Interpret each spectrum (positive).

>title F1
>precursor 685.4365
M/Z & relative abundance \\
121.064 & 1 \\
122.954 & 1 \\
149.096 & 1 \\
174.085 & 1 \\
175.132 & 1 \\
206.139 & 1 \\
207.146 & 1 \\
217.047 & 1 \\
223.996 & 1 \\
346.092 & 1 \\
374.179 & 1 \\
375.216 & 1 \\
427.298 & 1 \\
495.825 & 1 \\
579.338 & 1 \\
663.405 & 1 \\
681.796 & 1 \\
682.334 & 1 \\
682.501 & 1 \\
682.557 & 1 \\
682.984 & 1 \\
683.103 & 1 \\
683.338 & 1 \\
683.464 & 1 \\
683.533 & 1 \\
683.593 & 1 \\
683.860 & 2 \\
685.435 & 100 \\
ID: Composition C42H63NaO4P+; not identified further. Another ion of the same compound would help confirm this. It comes off at 10.0 min.

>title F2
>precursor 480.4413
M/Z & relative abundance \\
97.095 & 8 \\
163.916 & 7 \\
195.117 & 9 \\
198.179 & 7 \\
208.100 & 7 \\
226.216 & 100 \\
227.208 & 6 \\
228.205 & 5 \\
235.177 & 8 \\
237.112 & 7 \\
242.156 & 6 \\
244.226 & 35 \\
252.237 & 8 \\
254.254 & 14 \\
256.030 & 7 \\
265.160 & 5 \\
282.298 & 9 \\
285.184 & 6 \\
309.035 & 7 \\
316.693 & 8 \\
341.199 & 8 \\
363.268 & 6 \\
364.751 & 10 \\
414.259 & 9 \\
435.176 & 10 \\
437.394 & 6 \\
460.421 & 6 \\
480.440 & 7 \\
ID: C30H58NO3+; most likely C30H57NO3 as [M+H]+. No structure assigned. Confidence 0.70. It comes off at 9.1 min.

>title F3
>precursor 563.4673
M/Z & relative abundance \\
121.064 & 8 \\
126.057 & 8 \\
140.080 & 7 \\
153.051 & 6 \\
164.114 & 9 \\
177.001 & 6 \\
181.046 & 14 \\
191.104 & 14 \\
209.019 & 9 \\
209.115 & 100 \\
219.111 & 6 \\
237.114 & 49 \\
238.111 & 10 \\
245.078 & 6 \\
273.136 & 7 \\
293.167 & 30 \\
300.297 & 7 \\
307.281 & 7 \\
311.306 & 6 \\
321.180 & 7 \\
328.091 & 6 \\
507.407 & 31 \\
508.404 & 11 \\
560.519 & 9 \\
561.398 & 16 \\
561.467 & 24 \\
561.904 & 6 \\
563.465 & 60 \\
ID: Low-mass fragments fit 121.064 C8H9O+. No formula scored well. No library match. It comes off at 9.8 min.

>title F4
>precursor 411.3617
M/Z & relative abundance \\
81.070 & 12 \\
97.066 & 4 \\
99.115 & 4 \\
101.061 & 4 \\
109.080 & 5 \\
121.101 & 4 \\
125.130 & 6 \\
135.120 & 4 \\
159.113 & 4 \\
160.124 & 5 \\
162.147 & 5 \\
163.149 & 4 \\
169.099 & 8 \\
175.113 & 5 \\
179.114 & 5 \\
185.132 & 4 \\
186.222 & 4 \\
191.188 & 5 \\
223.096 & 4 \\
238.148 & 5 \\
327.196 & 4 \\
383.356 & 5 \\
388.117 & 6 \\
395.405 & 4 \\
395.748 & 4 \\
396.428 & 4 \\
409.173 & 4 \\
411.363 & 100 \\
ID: Tentative composition C29H47O+. A better scan would help confirm this. It comes off at 9.5 min.

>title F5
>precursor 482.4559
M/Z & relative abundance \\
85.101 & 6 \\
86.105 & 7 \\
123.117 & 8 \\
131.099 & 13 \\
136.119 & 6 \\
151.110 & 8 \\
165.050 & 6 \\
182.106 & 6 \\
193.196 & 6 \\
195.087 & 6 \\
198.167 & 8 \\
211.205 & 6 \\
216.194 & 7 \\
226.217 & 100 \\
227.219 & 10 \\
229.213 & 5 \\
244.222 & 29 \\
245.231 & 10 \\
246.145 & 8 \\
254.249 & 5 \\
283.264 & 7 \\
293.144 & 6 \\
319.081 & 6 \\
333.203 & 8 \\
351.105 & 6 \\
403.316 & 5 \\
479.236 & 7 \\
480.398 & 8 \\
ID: Tentative composition C30H60NO3+. The call may need more than this one scan. It comes off at 9.5 min.

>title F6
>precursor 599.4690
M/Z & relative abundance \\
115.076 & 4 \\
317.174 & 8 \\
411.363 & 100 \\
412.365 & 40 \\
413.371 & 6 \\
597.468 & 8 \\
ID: Tentative composition C38H63O5+. A better scan would help confirm this. It comes off at 9.0 min.

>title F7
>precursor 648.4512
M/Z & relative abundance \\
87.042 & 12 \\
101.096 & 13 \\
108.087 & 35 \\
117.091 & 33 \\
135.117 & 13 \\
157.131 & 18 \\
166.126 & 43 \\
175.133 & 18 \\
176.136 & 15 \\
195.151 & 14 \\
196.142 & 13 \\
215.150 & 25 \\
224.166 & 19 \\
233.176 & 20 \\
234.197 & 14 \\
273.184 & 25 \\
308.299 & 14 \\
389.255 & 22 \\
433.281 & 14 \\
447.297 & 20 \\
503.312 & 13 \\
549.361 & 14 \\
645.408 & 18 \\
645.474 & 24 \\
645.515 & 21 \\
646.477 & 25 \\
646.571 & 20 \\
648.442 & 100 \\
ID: Low-mass fragments fit 117.091 C6H13O2+, 101.096 C6H13O+. No formula scored well. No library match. It comes off at 9.3 min.

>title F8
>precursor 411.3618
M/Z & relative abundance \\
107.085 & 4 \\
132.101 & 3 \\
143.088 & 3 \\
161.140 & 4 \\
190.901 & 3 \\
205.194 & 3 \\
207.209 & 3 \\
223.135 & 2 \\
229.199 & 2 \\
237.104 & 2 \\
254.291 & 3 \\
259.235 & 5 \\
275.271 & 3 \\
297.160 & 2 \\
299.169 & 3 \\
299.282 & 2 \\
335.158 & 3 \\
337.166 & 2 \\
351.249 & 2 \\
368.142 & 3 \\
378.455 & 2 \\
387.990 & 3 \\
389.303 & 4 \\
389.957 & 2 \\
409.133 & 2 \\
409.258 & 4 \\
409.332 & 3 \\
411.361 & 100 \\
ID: Tentative composition C29H47O+. A better scan would help confirm this. It comes off at 9.6 min.

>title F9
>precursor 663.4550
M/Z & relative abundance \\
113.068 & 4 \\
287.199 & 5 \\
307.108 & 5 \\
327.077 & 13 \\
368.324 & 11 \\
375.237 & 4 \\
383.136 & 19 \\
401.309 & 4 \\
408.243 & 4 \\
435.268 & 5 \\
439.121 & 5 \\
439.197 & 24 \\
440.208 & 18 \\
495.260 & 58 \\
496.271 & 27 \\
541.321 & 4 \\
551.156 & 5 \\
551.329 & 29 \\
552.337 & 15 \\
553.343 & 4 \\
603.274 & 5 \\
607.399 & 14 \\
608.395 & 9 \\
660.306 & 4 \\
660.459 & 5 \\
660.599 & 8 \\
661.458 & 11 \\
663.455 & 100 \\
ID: Tentative composition C42H64O4P+. It comes off at 10.0 min.

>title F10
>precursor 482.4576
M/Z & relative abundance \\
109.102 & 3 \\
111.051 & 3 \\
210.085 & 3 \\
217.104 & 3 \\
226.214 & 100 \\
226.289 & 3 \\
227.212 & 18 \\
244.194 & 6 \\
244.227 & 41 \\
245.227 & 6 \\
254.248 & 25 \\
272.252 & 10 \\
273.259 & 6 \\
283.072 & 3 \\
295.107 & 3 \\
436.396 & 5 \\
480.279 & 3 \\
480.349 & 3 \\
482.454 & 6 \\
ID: Tentative composition C30H60NO3+. The call may need more than this one scan. It comes off at 9.4 min.

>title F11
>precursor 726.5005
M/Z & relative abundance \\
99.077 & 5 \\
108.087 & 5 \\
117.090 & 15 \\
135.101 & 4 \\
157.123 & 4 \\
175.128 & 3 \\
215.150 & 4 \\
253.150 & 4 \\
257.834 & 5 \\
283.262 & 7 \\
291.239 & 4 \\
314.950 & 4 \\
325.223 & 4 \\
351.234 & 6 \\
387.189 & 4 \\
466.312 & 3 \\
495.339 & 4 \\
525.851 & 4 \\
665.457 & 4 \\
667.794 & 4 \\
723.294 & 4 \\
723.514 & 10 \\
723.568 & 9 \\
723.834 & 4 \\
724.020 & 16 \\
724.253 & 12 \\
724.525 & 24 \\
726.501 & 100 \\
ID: Low-mass fragments fit 135.101 C6H15O3+, 117.090 C6H13O2+. No formula scored well. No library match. It comes off at 9.5 min.

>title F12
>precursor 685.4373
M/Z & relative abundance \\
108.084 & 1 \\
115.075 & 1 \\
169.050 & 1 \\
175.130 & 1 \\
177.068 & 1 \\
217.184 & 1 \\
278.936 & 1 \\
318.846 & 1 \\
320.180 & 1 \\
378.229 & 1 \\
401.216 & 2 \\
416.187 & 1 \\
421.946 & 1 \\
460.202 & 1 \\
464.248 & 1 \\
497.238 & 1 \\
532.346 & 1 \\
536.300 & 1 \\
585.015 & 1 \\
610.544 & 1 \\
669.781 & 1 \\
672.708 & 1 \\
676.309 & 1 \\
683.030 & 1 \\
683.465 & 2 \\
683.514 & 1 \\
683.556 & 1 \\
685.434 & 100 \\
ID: Tentative composition C42H63NaO4P+. Another ion of the same compound would help confirm this. It comes off at 10.0 min.

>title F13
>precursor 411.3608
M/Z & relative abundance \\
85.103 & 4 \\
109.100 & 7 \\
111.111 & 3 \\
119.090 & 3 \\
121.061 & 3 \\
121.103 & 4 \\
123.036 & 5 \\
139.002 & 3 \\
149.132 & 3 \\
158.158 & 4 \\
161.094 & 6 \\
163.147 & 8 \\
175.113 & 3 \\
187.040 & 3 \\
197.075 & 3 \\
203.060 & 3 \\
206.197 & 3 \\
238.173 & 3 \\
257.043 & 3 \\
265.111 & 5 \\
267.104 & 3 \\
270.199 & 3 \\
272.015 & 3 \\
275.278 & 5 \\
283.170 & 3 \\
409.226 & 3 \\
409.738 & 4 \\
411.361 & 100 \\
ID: Tentative composition C29H47O+. A better scan would help confirm this. It comes off at 9.5 min.

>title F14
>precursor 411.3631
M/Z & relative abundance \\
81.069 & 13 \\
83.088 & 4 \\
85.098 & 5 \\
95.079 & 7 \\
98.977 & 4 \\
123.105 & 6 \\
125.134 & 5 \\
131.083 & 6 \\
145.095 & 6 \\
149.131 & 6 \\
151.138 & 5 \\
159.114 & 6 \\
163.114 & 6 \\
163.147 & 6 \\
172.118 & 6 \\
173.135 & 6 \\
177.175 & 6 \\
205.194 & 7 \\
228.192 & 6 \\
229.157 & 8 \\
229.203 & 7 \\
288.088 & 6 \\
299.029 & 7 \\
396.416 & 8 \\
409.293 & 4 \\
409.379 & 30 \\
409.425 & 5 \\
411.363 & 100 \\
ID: Tentative composition C29H47O+. A better scan would help confirm this. It comes off at 9.0 min.

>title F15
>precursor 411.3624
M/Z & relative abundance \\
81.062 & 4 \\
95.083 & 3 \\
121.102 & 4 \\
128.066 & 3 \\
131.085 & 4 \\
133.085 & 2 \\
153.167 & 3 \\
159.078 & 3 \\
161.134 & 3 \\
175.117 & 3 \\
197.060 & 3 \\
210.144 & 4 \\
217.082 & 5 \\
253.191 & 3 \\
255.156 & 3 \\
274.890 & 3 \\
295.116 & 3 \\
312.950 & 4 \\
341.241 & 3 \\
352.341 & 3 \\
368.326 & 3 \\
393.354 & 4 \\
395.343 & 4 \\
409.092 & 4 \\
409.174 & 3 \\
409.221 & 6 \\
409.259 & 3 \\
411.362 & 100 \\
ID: Tentative composition C29H47O+. A better scan would help confirm this. It comes off at 9.2 min.

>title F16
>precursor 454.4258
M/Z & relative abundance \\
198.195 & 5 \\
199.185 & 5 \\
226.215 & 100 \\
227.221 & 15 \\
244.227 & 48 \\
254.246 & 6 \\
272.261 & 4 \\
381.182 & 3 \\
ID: C28H56NO3+; most likely C28H55NO3 as [M+H]+. No structure assigned. A better scan would help confirm this. Confidence 0.86. It comes off at 8.9 min.
Structure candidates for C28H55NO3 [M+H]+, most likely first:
CCCCCCCCCCCCCC(=O)OCCNC(=O)CCCCCCCCCCC (in silico), p=0.08
CCCCCCCCCCCCCC(=O)NCCCCCCCCCCCCCC(=O)O (in silico), p=0.04
not listed, p=0.88

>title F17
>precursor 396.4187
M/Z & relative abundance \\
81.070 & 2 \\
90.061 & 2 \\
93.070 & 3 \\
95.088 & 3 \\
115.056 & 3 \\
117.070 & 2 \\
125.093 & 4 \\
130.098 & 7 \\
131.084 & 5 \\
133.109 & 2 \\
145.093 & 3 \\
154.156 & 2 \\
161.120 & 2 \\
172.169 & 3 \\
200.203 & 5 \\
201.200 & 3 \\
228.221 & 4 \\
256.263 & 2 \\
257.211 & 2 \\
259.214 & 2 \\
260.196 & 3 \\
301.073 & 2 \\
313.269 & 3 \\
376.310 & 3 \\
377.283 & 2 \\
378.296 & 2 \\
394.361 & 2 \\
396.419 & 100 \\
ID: Low-mass fragments fit 130.098 C5H12N3O+, 81.070 C6H9+. No formula scored well. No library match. It comes off at 9.2 min.

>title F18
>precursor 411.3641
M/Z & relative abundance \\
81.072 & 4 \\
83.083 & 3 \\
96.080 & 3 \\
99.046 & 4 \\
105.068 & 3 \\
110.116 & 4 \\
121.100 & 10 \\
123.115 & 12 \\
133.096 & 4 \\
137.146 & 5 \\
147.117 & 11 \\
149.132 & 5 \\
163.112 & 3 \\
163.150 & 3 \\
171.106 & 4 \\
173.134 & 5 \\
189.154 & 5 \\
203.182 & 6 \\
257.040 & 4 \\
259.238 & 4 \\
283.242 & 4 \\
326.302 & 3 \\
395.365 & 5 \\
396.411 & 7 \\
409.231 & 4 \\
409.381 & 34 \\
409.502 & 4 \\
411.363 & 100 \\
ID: Low-mass fragments fit 163.112 C11H15O+, 149.132 C11H17+. No formula scored well. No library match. It comes off at 9.0 min.

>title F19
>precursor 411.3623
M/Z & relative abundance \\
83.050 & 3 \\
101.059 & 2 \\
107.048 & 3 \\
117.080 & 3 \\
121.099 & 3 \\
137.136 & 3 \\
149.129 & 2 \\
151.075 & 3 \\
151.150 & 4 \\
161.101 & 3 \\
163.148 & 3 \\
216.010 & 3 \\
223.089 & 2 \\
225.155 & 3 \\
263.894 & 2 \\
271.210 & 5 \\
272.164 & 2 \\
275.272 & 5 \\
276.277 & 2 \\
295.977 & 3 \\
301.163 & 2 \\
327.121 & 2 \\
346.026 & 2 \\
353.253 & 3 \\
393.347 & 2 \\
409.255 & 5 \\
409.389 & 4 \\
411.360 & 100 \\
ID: Fragments: 275.272 C20H35+, 163.148 C12H19+, 107.048 C7H7O+. Tentative composition C29H47O+. It comes off at 9.5 min.
